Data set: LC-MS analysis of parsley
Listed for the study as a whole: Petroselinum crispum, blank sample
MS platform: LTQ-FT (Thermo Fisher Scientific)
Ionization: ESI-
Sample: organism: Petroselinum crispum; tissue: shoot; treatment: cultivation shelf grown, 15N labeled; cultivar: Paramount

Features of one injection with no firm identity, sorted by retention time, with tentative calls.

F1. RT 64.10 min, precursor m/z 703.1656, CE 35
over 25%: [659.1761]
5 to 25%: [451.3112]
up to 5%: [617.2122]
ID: Tentative formulas, best first: C36H31O15- (score 0.73, explains 47%). Top candidate: [M-H]- of C36H32O15. Mass differences fit CO2 to 659.1761.

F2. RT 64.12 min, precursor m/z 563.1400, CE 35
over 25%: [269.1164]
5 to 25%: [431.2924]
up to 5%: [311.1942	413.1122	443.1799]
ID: Tentative composition C26H27O14-. A better scan would help confirm this. The spectrum may be mixed.

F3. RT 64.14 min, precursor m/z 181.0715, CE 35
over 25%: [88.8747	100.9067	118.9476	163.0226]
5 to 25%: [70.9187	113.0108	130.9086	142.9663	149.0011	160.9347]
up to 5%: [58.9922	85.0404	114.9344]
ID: Tentative composition C6H13O6-. A better scan would help confirm this. Some main peaks are unassigned, so the spectrum may be mixed.

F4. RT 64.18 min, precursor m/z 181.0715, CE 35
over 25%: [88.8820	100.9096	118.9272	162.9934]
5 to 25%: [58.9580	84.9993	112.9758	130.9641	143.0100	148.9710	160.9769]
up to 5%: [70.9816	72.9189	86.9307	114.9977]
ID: Tentative composition C6H13O6-. A better scan would help confirm this. Some main peaks are unassigned, so the spectrum may be mixed. The spectrum may be mixed.

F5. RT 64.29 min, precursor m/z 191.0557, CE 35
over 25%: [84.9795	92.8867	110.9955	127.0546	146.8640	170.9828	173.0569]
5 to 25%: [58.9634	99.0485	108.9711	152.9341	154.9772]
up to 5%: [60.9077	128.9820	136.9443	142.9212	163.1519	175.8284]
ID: Tentative composition C7H11O6-. A better scan would help confirm this. Some main peaks are unassigned, so the spectrum may be mixed. The spectrum may be mixed.

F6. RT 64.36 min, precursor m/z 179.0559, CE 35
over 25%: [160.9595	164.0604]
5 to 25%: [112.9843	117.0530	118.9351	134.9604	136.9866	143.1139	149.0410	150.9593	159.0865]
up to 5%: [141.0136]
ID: Tentative composition C6H11O6-. Some main peaks are unassigned, so the spectrum may be mixed.

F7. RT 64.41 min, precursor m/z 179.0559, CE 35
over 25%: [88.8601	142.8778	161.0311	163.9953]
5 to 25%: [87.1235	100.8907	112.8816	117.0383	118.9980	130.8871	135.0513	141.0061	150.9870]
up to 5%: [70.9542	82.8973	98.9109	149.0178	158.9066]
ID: Tentative composition C6H11O6-. A better scan would help confirm this. Some main peaks are unassigned, so the spectrum may be mixed.

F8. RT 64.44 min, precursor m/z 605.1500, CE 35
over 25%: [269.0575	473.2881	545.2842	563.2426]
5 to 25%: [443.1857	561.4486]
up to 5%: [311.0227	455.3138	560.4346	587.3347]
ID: Tentative composition C28H29O15-. A better scan would help confirm this. Some main peaks are unassigned, so the spectrum may be mixed.

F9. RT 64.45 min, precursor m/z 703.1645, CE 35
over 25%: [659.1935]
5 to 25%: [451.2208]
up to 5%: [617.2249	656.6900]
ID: Tentative formulas, best first: C28H35N2O17S- (score 0.26, explains 66%).

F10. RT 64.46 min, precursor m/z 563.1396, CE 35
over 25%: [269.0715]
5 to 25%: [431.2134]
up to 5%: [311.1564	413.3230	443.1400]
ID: The ion is C26H27O14-. A better scan would help confirm this. Some main peaks are unassigned, so the spectrum may be mixed. The spectrum may be mixed.

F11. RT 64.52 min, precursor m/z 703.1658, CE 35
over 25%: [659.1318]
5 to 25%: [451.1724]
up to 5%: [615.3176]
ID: Tentative formulas, best first: C28H35N2O17S- (score 0.10, explains 74%).

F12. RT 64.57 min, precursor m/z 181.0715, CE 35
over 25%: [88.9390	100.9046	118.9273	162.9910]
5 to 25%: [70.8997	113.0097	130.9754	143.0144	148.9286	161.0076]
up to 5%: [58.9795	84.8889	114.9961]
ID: Tentative composition C6H13O6-. Some main peaks are unassigned, so the spectrum may be mixed. The spectrum may be mixed.

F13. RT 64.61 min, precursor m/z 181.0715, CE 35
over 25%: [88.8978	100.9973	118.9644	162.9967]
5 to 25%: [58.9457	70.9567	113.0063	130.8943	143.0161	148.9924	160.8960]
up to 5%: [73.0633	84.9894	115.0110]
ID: Tentative composition C6H13O6-. A better scan would help confirm this. Some main peaks are unassigned, so the spectrum may be mixed.

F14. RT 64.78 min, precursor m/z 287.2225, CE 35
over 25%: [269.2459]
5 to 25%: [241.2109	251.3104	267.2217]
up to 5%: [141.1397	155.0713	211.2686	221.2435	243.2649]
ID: Tentative composition C16H31O4-. Some main peaks are unassigned, so the spectrum may be mixed.

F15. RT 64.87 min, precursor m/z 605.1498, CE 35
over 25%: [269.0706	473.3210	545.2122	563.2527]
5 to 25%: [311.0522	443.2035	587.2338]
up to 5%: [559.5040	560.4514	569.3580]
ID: Tentative composition C28H29O15-. A better scan would help confirm this. Some main peaks are unassigned, so the spectrum may be mixed.
